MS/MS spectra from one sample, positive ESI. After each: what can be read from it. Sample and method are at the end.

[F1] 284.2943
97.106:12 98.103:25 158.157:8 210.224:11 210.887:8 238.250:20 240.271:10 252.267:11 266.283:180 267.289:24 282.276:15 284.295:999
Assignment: Ion formula C18H38NO+; adduct and structure open. A better scan would help confirm this. tR 509 s.

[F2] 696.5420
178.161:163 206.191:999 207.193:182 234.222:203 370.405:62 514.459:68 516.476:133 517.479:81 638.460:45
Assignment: A weak lead: HexCer 34:3;O2, C40H73NO8, [M+H]+. Confidence 0.58. tR 525 s.

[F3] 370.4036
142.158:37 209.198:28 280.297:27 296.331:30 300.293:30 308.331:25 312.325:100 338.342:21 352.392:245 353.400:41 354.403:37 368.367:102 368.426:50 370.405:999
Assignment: Best ion formula, uncertain: C24H52NO+. A better scan would help confirm this. tR 522 s.

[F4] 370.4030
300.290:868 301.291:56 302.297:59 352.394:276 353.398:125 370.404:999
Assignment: Best ion formula, uncertain: C24H52NO+. tR 516 s.

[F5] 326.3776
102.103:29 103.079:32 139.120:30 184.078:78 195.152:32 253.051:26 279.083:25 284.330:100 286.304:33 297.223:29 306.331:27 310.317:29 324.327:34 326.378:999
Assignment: Best ion formula, uncertain: C22H48N+. tR 498 s.

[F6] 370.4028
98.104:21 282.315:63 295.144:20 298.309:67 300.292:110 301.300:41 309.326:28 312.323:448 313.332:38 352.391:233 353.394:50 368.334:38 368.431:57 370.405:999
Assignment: Best ion formula, uncertain: C24H52NO+. A better scan would help confirm this. tR 517 s.

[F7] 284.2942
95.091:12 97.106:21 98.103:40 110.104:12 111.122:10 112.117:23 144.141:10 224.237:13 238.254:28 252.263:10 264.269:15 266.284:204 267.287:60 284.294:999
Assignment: Ion formula C18H38NO+; adduct and structure open. A better scan would help confirm this. tR 512 s.

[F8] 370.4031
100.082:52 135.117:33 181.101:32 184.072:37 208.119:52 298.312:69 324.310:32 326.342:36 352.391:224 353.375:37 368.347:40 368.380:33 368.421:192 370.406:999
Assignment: Best ion formula, uncertain: C24H52NO+. tR 514 s.

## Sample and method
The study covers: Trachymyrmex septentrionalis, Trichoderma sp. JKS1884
Mass spectrometer: maXis
Study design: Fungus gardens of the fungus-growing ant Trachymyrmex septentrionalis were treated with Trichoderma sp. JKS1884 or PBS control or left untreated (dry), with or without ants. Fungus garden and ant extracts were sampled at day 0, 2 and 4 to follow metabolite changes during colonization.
This injection: material: ants; treatment: Trichoderma sp. JKS1884; extract: dichloromethane:methanol 2:1; time: day 4
Dataset: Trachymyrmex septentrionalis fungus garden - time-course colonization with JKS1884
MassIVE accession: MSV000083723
